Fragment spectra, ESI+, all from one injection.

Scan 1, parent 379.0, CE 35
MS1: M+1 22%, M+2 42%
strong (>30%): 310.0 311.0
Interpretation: Likely inorganic or metal-containing ion. A better scan would help confirm this. It comes off at 566 s.

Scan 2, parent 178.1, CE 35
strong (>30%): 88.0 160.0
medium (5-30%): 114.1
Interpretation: Best ion formula, uncertain: C6H12NO3S+. It comes off at 541 s.
Possible structures for C6H11NO3S [M+H]+ (probability): 5-methyl-1-oxido-1,4-thiazinan-1-ium-3-carboxylic acid, CC1C[S+]([O-])CC(C(=O)O)N1, p=0.16; 5-methyl-1-oxo-1,4-thiazinane-2-carboxylic acid, CC1C[S+]([O-])C(C(=O)O)CN1, p=0.08; something else, p=0.76

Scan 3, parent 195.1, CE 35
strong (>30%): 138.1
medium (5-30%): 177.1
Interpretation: Best ion formula, uncertain: C8H11N4O2+. A better scan would help confirm this. It comes off at 595 s.

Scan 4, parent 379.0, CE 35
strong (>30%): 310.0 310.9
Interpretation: Likely inorganic or metal-containing ion. A better scan would help confirm this. It comes off at 597 s.

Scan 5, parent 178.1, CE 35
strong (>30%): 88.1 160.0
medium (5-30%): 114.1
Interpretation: Best ion formula, uncertain: C6H12NO3S+. A better scan would help confirm this. It comes off at 546 s.

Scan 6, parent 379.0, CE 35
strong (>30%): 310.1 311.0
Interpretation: Likely inorganic or metal-containing ion. A better scan would help confirm this. It comes off at 594 s.

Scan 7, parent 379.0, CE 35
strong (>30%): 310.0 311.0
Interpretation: Likely inorganic or metal-containing ion. A better scan would help confirm this. It comes off at 569 s.

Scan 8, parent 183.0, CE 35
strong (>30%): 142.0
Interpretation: Likely inorganic or metal-containing ion. It comes off at 586 s.

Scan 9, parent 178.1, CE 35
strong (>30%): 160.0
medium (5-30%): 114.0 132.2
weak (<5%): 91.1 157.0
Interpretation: Best ion formula, uncertain: C6H12NO3S+. A better scan would help confirm this. It comes off at 542 s.

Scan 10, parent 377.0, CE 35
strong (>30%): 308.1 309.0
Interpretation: Likely inorganic or metal-containing ion. A better scan would help confirm this. It comes off at 574 s.

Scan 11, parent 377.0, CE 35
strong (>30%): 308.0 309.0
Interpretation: Likely inorganic or metal-containing ion. A better scan would help confirm this. It comes off at 555 s.

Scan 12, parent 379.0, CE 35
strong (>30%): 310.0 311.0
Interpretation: Likely inorganic or metal-containing ion. A better scan would help confirm this. It comes off at 555 s.

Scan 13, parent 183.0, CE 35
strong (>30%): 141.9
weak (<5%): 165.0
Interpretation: Likely inorganic or metal-containing ion. It comes off at 587 s.

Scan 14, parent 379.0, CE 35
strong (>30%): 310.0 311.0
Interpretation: Likely inorganic or metal-containing ion. A better scan would help confirm this. It comes off at 582 s.

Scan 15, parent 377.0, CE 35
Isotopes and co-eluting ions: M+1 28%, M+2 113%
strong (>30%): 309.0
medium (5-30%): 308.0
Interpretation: Likely inorganic or metal-containing ion. A better scan would help confirm this. It comes off at 601 s.

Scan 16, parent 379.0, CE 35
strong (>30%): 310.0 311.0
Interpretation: Likely inorganic or metal-containing ion. A better scan would help confirm this. It comes off at 544 s.

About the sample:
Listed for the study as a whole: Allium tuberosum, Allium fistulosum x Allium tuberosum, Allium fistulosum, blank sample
Mass spectrometer: LTQ-FT (Thermo Fisher Scientific)
Sample metadata: tissue: leaf; organism: Allium fistulosum; cultivar: Nissatonegi
Study: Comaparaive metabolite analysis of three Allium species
